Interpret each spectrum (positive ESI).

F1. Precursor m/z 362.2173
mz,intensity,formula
55.055,10,C4H7+
67.055,8,C5H7+
69.070,11,C5H9+
71.050,9,C4H7O+
81.070,17,C6H9+
97.065,24,C6H9O+
97.101,22,C7H13+
99.044,27,C5H7O2+
101.060,8,C5H9O2+
105.034,8,C7H5O+
107.086,7,C8H11+
111.117,7,C8H15+
113.060,14,C6H9O2+
121.101,16,C9H13+
125.096,31,C8H13O+
139.112,69,C9H15O+
157.123,62,C9H17O2+
163.076,11,C10H11O2+
164.079,10,
171.102,52,C9H15O3+
189.112,100,C9H17O4+
190.116,8,
Interpretation: Likely formula C17H28O7 ([M+NH4]+, ion C17H32NO7+). RT = 4.5 min

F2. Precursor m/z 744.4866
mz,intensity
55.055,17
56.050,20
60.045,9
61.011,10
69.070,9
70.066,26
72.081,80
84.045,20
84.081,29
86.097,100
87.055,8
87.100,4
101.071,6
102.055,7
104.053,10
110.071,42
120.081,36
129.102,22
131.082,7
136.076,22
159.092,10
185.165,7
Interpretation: Fragments with one fitting formula: 159.092 C10H11N2+, 136.076 C8H10NO+, 131.082 C5H11N2O2+, 129.102 C6H13N2O+, 120.081 C8H10N+, 110.071 C5H8N3+, 102.055 C4H8NO2+, 101.071 C4H9N2O+, 87.055 C3H7N2O+, 86.097 C5H12N+, 84.081 C5H10N+, 84.045 C4H6NO+, 72.081 C4H10N+, 70.066 C4H8N+, 69.070 C5H9+, 60.045 C2H6NO+, 56.050 C3H6N+, 55.055 C4H7+. Often a marker: 136.076 (tyrosine immonium), 120.081 (phenylalanine immonium), 110.071 (histidine immonium); isomers are possible. No confident formula. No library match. RT = 3.8 min

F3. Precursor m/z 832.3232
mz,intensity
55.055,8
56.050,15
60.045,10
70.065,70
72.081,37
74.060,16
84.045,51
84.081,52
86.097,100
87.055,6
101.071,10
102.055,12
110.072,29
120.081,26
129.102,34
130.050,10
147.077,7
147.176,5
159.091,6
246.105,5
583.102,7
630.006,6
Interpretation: Fragments with one fitting formula: 159.091 C10H11N2+, 147.077 C5H11N2O3+, 130.050 C5H8NO3+, 129.102 C6H13N2O+, 120.081 C8H10N+, 110.072 C5H8N3+, 102.055 C4H8NO2+, 101.071 C4H9N2O+, 87.055 C3H7N2O+, 86.097 C5H12N+, 84.081 C5H10N+, 84.045 C4H6NO+, 74.060 C3H8NO+, 72.081 C4H10N+, 70.065 C4H8N+, 60.045 C2H6NO+, 56.050 C3H6N+, 55.055 C4H7+. Often a marker: 120.081 (phenylalanine immonium), 110.072 (histidine immonium), 86.097 (leucine or isoleucine immonium); isomers are possible. No confident formula. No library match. RT = 4.1 min

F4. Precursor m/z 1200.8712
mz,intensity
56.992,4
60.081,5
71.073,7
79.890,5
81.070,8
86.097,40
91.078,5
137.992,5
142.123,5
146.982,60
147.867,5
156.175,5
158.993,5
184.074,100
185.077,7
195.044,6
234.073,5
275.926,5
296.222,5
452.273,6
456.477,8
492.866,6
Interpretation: Fragments with one fitting formula: 86.097 C5H12N+, 81.070 C6H9+. No confident formula. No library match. RT = 7.2 min

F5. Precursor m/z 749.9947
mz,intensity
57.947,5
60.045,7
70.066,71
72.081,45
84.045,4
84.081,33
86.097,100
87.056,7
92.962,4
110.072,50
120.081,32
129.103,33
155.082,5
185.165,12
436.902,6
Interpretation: Fragments with one fitting formula: 155.082 C7H11N2O2+, 129.103 C6H13N2O+, 120.081 C8H10N+, 110.072 C5H8N3+, 87.056 C3H7N2O+, 86.097 C5H12N+, 84.081 C5H10N+, 72.081 C4H10N+, 70.066 C4H8N+, 60.045 C2H6NO+. Often a marker: 120.081 (phenylalanine immonium), 110.072 (histidine immonium), 86.097 (leucine or isoleucine immonium); isomers are possible. No confident formula. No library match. RT = 3.9 min

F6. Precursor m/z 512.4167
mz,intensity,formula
57.070,6,C4H9+
71.962,4,
89.060,100,C4H9O2+
90.063,7,
91.892,6,
102.874,4,
126.935,4,
131.077,4,
133.086,60,C6H13O3+
177.112,7,C8H17O4+
212.879,4,
246.080,4,
266.184,5,
275.326,5,
277.068,4,
288.754,5,
313.075,5,
327.202,20,C14H31O8+
508.278,6,
Interpretation: Likely formula C26H54O8 ([M+NH4]+, ion C26H58NO8+). Class: Organooxygen compounds. A better scan would help confirm this. RT = 5.9 min.
Ranked candidates for C26H54O8 [M+NH4]+: Dodecylheptaglycol, CCCCCCCCCCCCOCCOCCOCCOCCOCCOCCOCCO: 0.34; something else: 0.66

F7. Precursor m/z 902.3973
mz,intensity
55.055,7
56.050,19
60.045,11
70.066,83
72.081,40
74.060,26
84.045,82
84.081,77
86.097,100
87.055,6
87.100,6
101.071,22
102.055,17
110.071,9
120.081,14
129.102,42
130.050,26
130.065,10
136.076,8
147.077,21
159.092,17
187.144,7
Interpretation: Fragments with one fitting formula: 159.092 C10H11N2+, 147.077 C5H11N2O3+, 136.076 C8H10NO+, 130.065 C9H8N+, 130.050 C5H8NO3+, 129.102 C6H13N2O+, 120.081 C8H10N+, 110.071 C5H8N3+, 102.055 C4H8NO2+, 101.071 C4H9N2O+, 87.055 C3H7N2O+, 86.097 C5H12N+, 84.081 C5H10N+, 84.045 C4H6NO+, 74.060 C3H8NO+, 72.081 C4H10N+, 70.066 C4H8N+, 60.045 C2H6NO+, 56.050 C3H6N+, 55.055 C4H7+. Often a marker: 159.092 (tryptophan immonium), 86.097 (leucine or isoleucine immonium), 84.081 (lysine or pipecolate immonium); isomers are possible. No confident formula. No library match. RT = 4.1 min

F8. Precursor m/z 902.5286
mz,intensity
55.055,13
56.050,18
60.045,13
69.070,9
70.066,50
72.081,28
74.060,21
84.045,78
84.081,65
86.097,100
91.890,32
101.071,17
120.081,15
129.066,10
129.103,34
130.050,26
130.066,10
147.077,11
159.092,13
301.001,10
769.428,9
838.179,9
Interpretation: Fragments with one fitting formula: 159.092 C10H11N2+, 147.077 C5H11N2O3+, 130.066 C9H8N+, 130.050 C5H8NO3+, 129.103 C6H13N2O+, 129.066 C5H9N2O2+, 120.081 C8H10N+, 101.071 C4H9N2O+, 86.097 C5H12N+, 84.081 C5H10N+, 84.045 C4H6NO+, 74.060 C3H8NO+, 72.081 C4H10N+, 70.066 C4H8N+, 69.070 C5H9+, 60.045 C2H6NO+, 56.050 C3H6N+, 55.055 C4H7+. Often a marker: 86.097 (leucine or isoleucine immonium), 84.081 (lysine or pipecolate immonium), 84.045 (glutamate or glutamine fragment); isomers are possible. No confident formula. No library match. RT = 8.3 min

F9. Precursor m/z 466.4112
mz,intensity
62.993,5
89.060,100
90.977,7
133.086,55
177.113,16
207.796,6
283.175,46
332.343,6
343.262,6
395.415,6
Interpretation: Likely formula C25H52O6 ([M+NH4]+, ion C25H56NO6+). A better scan would help confirm this. RT = 6.2 min.
Ranked candidates for C25H52O6 [M+NH4]+: CCCCCCCCCCCCCCCOCCOCCOCCOCCOCCO: 0.24; CCCCCCCCCCCCCC(C)OCCOCCOCCOCCOCCO (in silico): 0.05; something else: 0.71

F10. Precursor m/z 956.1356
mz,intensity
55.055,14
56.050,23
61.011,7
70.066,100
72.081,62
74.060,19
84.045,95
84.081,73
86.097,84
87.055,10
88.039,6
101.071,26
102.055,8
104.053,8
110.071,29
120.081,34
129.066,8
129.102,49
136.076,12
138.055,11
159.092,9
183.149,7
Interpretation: Fragments with one fitting formula: 159.092 C10H11N2+, 138.055 C7H8NO2+, 136.076 C8H10NO+, 129.102 C6H13N2O+, 129.066 C5H9N2O2+, 120.081 C8H10N+, 110.071 C5H8N3+, 102.055 C4H8NO2+, 101.071 C4H9N2O+, 88.039 C3H6NO2+, 87.055 C3H7N2O+, 86.097 C5H12N+, 84.081 C5H10N+, 84.045 C4H6NO+, 74.060 C3H8NO+, 72.081 C4H10N+, 70.066 C4H8N+, 56.050 C3H6N+, 55.055 C4H7+. Often a marker: 120.081 (phenylalanine immonium), 110.071 (histidine immonium), 86.097 (leucine or isoleucine immonium); isomers are possible. No confident formula. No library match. RT = 4.1 min

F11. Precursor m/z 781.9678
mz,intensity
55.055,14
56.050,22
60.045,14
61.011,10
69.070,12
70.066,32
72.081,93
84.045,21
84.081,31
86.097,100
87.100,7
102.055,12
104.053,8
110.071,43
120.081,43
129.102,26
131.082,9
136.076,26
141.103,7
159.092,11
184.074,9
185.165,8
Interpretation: Fragments with one fitting formula: 159.092 C10H11N2+, 141.103 C7H13N2O+, 136.076 C8H10NO+, 131.082 C5H11N2O2+, 129.102 C6H13N2O+, 120.081 C8H10N+, 110.071 C5H8N3+, 102.055 C4H8NO2+, 86.097 C5H12N+, 84.081 C5H10N+, 84.045 C4H6NO+, 72.081 C4H10N+, 70.066 C4H8N+, 69.070 C5H9+, 60.045 C2H6NO+, 56.050 C3H6N+, 55.055 C4H7+. Often a marker: 136.076 (tyrosine immonium), 120.081 (phenylalanine immonium), 110.071 (histidine immonium); isomers are possible. No confident formula. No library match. RT = 4.0 min

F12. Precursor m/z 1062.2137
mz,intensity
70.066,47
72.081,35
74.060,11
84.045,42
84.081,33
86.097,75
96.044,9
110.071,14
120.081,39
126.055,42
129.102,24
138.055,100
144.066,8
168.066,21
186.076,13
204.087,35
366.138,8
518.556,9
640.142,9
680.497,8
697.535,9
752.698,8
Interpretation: Fragments with one fitting formula: 168.066 C8H10NO3+, 144.066 C6H10NO3+, 138.055 C7H8NO2+, 129.102 C6H13N2O+, 126.055 C6H8NO2+, 120.081 C8H10N+, 110.071 C5H8N3+, 96.044 C5H6NO+, 86.097 C5H12N+, 84.081 C5H10N+, 84.045 C4H6NO+, 74.060 C3H8NO+, 72.081 C4H10N+, 70.066 C4H8N+. Often a marker: 120.081 (phenylalanine immonium), 86.097 (leucine or isoleucine immonium), 84.081 (lysine or pipecolate immonium); isomers are possible. No confident formula. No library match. RT = 8.3 min

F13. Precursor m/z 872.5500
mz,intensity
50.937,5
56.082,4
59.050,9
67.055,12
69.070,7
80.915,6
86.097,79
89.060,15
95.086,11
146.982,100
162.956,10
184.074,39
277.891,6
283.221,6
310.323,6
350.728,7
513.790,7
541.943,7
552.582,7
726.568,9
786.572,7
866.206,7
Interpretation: Fragments with one fitting formula: 95.086 C7H11+, 89.060 C4H9O2+, 86.097 C5H12N+, 69.070 C5H9+, 67.055 C5H7+, 59.050 C3H7O+. Often a marker: 89.060 (polyethylene glycol unit); isomers are possible. No confident formula. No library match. RT = 8.2 min

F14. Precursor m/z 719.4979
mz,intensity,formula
59.050,16,C3H7O+
73.029,4,
73.065,3,
86.097,7,C5H12N+
87.044,5,C4H7O2+
89.060,24,
103.075,5,C5H11O2+
125.000,5,C2H6O4P+
133.086,9,
134.089,4,
184.074,100,C5H15NO4P+
Interpretation: Best ion formula, uncertain: C37H72N2O9P+. This ion alone may not settle the call. RT = 6.5 min

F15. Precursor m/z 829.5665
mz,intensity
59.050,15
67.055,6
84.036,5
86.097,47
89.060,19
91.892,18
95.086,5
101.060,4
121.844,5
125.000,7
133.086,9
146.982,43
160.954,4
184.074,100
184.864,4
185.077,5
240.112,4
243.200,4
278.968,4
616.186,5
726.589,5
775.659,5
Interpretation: Fragments with one fitting formula: 133.086 C6H13O3+, 89.060 C4H9O2+, 86.097 C5H12N+, 67.055 C5H7+, 59.050 C3H7O+. Often a marker: 89.060 (polyethylene glycol unit); isomers are possible. No confident formula. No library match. RT = 7.2 min

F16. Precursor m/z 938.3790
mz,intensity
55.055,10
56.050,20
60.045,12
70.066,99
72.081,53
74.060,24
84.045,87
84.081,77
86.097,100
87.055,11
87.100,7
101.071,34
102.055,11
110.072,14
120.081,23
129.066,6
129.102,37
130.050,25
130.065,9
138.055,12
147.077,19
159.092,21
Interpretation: Fragments with one fitting formula: 159.092 C10H11N2+, 147.077 C5H11N2O3+, 138.055 C7H8NO2+, 130.065 C9H8N+, 130.050 C5H8NO3+, 129.102 C6H13N2O+, 129.066 C5H9N2O2+, 120.081 C8H10N+, 110.072 C5H8N3+, 102.055 C4H8NO2+, 101.071 C4H9N2O+, 87.055 C3H7N2O+, 86.097 C5H12N+, 84.081 C5H10N+, 84.045 C4H6NO+, 74.060 C3H8NO+, 72.081 C4H10N+, 70.066 C4H8N+, 60.045 C2H6NO+, 56.050 C3H6N+, 55.055 C4H7+. Often a marker: 159.092 (tryptophan immonium), 120.081 (phenylalanine immonium), 86.097 (leucine or isoleucine immonium); isomers are possible. No confident formula. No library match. RT = 4.1 min

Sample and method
Organism or sample type: Mus musculus
Mass spectrometer: Q Exactive
Preparation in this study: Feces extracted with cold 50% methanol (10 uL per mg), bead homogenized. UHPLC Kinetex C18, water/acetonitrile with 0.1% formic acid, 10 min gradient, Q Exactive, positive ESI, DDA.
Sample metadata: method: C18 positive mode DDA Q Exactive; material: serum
Dataset: Maternal Infant Mouse Antibiotics
